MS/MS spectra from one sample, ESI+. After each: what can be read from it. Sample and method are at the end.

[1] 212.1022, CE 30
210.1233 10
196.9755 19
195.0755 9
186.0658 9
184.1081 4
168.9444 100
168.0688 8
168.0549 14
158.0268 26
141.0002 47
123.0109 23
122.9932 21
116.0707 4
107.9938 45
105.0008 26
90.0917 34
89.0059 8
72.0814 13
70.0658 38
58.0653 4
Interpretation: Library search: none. No confident formula. Low-mass fragments fit 90.0917 C4H12NO+, 72.0814 C4H10N+, 70.0658 C4H8N+. Possible markers: 70.0658 (proline immonium). The spectrum may be mixed. It comes off at 5.6 min.

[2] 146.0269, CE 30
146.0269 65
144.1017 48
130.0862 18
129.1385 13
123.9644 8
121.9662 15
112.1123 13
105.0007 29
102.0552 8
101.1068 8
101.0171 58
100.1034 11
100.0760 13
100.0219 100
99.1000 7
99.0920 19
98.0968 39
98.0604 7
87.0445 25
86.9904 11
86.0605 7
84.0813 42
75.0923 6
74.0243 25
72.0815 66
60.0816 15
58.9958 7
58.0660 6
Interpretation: Ion C5H8NO2S+, likely [M+H]+ of C5H7NO2S; structure open. It comes off at 5.6 min.

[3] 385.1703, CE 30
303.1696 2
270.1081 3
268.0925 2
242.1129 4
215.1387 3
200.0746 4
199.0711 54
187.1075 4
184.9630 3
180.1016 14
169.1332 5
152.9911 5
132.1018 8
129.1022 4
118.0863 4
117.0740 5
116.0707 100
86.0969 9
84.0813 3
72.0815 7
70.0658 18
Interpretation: Best ion formula, uncertain: C16H25N4O7+. It comes off at 5.6 min.
Peaks:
242.1129 = C10H16N3O4+
199.0711 = C8H11N2O4+
180.1016 = C10H14NO2+
169.1332 = C9H17N2O+
132.1018 = C6H14NO2+
129.1022 = C6H13N2O+
116.0707 = C5H10NO2+
86.0969 = C5H12N+
72.0815 = C4H10N+
70.0658 = C4H8N+

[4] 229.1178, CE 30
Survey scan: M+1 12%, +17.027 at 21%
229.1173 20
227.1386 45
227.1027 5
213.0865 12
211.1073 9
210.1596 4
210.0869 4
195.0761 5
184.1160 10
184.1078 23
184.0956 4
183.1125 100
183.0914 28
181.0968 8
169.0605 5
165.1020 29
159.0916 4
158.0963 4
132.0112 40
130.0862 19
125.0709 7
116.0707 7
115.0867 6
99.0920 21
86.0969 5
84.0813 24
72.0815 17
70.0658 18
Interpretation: Best ion formula, uncertain: C10H17N2O4+. It comes off at 5.6 min.
Peaks:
229.1173 = C10H17N2O4+ (precursor)
213.0865 = C9H13N2O4+ loss of CH4
211.1073 = C10H15N2O3+ loss of H2O
195.0761 = C9H11N2O3+ loss of CH6O
183.1125 = C9H15N2O2+ loss of CH2O2
181.0968 = C9H13N2O2+ loss of CH4O2
169.0605 = C7H9N2O3+ loss of C3H8O
165.1020 = C9H13N2O+ loss of CH2O2 + H2O
130.0862 = C6H12NO2+ loss of C4H5NO2
125.0709 = C6H9N2O+
116.0707 = C5H10NO2+
115.0867 = C5H11N2O+
99.0920 = C5H11N2+
86.0969 = C5H12N+
84.0813 = C5H10N+
72.0815 = C4H10N+
70.0658 = C4H8N+

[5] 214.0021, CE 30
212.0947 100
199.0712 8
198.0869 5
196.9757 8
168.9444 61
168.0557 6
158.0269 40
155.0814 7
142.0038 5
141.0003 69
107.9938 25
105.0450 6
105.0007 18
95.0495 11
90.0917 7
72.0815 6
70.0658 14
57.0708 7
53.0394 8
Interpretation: Ion C5H12NO2S3+, likely [M+H]+ of C5H11NO2S3; structure open. The spectrum may be mixed. It comes off at 5.6 min.

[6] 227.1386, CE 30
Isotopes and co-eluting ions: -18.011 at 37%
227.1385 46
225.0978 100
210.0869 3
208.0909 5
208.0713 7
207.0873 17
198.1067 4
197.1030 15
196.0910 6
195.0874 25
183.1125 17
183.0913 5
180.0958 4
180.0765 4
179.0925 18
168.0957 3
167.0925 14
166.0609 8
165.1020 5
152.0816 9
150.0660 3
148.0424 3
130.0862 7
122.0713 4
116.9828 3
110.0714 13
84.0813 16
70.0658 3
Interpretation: Best ion formula, uncertain: C11H19N2O3+. Another ion of the same compound would help confirm this. It comes off at 5.6 min.

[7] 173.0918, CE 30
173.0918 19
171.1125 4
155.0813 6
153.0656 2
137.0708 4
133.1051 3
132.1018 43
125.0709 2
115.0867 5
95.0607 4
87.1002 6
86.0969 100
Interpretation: [M+H]+ of C7H12N2O3; best candidate, uncertain: 4-(1H-imidazol-5-yl)butane-1,2,3-triol, OCC(O)C(O)Cc1cnc[nH]1. The spectrum may be mixed. It comes off at 5.7 min.
Peaks:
173.0918 = C7H13N2O3+ (precursor)
155.0813 = C7H11N2O2+ loss of H2O
137.0708 = C7H9N2O+ loss of 2 H2O
115.0867 = C5H11N2O+ loss of C2H2O2
95.0607 = C5H7N2+ loss of C2H6O3
86.0969 = C5H12N+ loss of C2HNO3
Ranked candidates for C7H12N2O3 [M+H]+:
57% 4-(1H-imidazol-5-yl)butane-1,2,3-triol, OCC(O)C(O)Cc1cnc[nH]1
43% something else

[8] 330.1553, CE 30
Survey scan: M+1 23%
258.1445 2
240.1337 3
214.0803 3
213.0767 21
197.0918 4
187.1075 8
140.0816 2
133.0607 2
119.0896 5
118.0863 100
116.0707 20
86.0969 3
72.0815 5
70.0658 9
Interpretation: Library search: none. No confident formula. Low-mass fragments fit 118.0863 C5H12NO2+, 116.0707 C5H10NO2+, 70.0658 C4H8N+. It comes off at 5.7 min.

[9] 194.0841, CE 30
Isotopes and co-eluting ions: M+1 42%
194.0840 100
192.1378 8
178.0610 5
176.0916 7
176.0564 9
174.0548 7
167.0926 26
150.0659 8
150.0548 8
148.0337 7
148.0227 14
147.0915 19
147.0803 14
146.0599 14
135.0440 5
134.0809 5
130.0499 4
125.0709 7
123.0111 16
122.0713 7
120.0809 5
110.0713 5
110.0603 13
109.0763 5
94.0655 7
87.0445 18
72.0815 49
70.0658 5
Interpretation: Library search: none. No confident formula. Low-mass fragments fit 134.0809 C5H12NO3+, 87.0445 C4H7O2+, 72.0815 C4H10N+, 70.0658 C4H8N+. It comes off at 5.7 min.

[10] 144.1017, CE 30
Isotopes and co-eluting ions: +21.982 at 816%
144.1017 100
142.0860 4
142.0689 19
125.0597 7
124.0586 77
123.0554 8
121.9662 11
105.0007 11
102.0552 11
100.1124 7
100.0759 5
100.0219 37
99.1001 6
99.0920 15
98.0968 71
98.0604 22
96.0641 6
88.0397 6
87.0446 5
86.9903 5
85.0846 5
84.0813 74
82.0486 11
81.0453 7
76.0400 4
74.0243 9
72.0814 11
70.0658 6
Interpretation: The ion is C7H14NO2+. It comes off at 5.7 min.
Peaks:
144.1017 = C7H14NO2+ (precursor)
102.0552 = C4H8NO2+ loss of C3H6
100.1124 = C6H14N+ loss of CO2
100.0759 = C5H10NO+ loss of C2H4O
98.0968 = C6H12N+ loss of CH2O2
98.0604 = C5H8NO+ loss of C2H6O
88.0397 = C3H6NO2+ loss of C4H8
87.0446 = C4H7O2+ loss of C3H7N
84.0813 = C5H10N+ loss of C2H4O2
76.0400 = C2H6NO2+ loss of C5H8
74.0243 = C2H4NO2+ loss of C5H10
72.0814 = C4H10N+ loss of C3H4O2
70.0658 = C4H8N+ loss of C3H6O2

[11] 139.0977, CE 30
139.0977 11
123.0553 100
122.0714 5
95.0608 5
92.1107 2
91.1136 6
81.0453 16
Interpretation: Ion C6H11N4+, likely [M+H]+ of C6H10N4; structure open. Some main peaks are unassigned, so the spectrum may be mixed. It comes off at 5.7 min.

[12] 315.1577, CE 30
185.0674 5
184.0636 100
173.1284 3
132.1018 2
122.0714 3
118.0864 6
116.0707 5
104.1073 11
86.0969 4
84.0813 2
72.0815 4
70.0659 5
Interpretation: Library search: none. No confident formula. Low-mass fragments fit 118.0864 C5H12NO2+, 116.0707 C5H10NO2+, 104.1073 C5H14NO+. It comes off at 5.7 min.

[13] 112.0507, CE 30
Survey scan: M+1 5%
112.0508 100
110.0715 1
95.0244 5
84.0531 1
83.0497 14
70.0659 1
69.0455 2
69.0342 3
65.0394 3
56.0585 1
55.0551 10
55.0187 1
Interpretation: The ion is C4H6N3O+. A better scan would help confirm this. It comes off at 5.7 min.

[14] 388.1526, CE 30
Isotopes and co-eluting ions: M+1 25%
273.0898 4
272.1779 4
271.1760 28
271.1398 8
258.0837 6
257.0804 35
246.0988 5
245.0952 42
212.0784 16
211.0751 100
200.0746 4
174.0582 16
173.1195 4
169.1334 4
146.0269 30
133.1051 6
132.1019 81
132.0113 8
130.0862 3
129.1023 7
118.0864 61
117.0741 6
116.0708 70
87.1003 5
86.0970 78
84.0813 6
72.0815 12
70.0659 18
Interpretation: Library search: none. Ranked ion formulas (unconfirmed): C16H26N3O6S+ (score 0.08, explains 92%). Low-mass fragments fit 118.0864 C5H12NO2+, 116.0708 C5H10NO2+, 86.0970 C5H12N+, 84.0813 C5H10N+, 72.0815 C4H10N+, 70.0659 C4H8N+. Possible markers: 86.0970 (leucine or isoleucine immonium), 70.0659 (proline immonium). It comes off at 5.7 min.

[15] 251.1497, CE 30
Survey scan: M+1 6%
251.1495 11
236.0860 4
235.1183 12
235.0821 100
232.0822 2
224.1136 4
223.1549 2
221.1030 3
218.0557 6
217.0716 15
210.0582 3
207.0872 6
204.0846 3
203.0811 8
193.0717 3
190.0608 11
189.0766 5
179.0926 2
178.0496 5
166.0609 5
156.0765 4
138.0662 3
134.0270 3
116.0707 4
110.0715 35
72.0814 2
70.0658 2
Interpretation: Best ion formula, uncertain: C12H19N4O2+. This spectrum alone may not be enough to confirm it. Some main peaks are unassigned, so the spectrum may be mixed. It comes off at 5.8 min.

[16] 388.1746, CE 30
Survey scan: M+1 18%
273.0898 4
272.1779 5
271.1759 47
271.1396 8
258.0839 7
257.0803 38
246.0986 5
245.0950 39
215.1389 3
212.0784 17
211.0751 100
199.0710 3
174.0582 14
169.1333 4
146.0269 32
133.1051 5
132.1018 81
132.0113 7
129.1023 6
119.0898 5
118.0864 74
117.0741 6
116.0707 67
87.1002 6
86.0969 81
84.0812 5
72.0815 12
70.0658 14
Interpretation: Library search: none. No confident formula. Low-mass fragments fit 118.0864 C5H12NO2+, 116.0707 C5H10NO2+, 86.0969 C5H12N+, 72.0815 C4H10N+, 70.0658 C4H8N+. Possible markers: 86.0969 (leucine or isoleucine immonium). It comes off at 5.8 min.

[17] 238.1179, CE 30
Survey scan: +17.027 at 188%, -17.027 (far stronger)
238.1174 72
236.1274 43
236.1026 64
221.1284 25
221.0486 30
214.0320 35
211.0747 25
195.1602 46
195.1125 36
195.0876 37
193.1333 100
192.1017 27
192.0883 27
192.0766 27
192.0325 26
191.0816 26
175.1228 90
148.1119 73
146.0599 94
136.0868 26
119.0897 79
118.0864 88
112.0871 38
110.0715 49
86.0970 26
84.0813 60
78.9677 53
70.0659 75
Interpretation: The ion is C11H16N3O3+. Another ion of the same compound would help confirm this. It comes off at 5.8 min.
Peaks:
238.1174 = C11H16N3O3+ (precursor)
195.1125 = C10H15N2O2+ loss of HNCO
192.0766 = C9H10N3O2+ loss of C2H6O
191.0816 = C10H11N2O2+ loss of CH5NO
148.1119 = C10H14N+ loss of CH2N2O3
146.0599 = C9H8NO+ loss of C2H8N2O2
136.0868 = C7H10N3+
118.0864 = C5H12NO2+
112.0871 = C5H10N3+
110.0715 = C5H8N3+
86.0970 = C5H12N+
84.0813 = C5H10N+
70.0659 = C4H8N+

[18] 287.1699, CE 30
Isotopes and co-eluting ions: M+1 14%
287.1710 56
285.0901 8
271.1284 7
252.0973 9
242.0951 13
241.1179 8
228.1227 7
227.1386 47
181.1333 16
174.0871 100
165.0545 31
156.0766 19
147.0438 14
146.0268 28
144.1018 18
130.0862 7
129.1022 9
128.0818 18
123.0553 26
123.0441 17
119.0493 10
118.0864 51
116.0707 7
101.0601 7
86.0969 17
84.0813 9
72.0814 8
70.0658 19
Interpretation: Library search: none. Ranked ion formulas (unconfirmed): C12H23N4O4+ (score 0.65, explains 87%). If right, neutral C12H22N4O4, [M+H]+. Under C12H23N4O4+: fragment formulas: 241.1179 C11H17N2O4+, 228.1227 C11H18NO4+, 227.1386 C11H19N2O3+, 181.1333 C10H17N2O+, 174.0871 C6H12N3O3+, 165.0545 C9H9O3+, 156.0766 C6H10N3O2+, 147.0438 C9H7O2+, 144.1018 C7H14NO2+, 130.0862 C6H12NO2+, 129.1022 C6H13N2O+, 128.0818 C5H10N3O+, 123.0553 C6H7N2O+, 123.0441 C7H7O2+, 119.0493 C8H7O+, 118.0864 C5H12NO2+, 116.0707 C5H10NO2+, 101.0601 C5H9O2+, 86.0969 C5H12N+, 84.0813 C5H10N+, 72.0814 C4H10N+, 70.0658 C4H8N+. It comes off at 5.8 min.

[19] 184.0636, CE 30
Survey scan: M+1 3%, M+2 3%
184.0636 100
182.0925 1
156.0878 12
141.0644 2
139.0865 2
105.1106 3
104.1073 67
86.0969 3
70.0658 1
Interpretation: [M+H]+ of C5H13NO4S; best candidate, uncertain: choline sulfate, C[N+](C)(C)CCOS(=O)(=O)[O-]. It comes off at 5.8 min.
Peaks:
184.0636 = C5H14NO4S+ (precursor)
104.1073 = C5H14NO+ loss of SO3
86.0969 = C5H12N+ loss of H2O4S
Ranked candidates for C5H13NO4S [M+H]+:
51% choline sulfate, C[N+](C)(C)CCOS(=O)(=O)[O-]
49% something else

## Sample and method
Species: Mus musculus gut microbiota
MS platform: Thermo Q Exactive Orbitrap
Run details: dose: 4 g/L; treatment: 13C-cellulose; material: culture medium of fecal microbiota; method: HILIC positive mode; time: 24 h; chromatography: HILIC; SeQuant ZIC-HILIC (150 x 2.1mm, 5um)
Title: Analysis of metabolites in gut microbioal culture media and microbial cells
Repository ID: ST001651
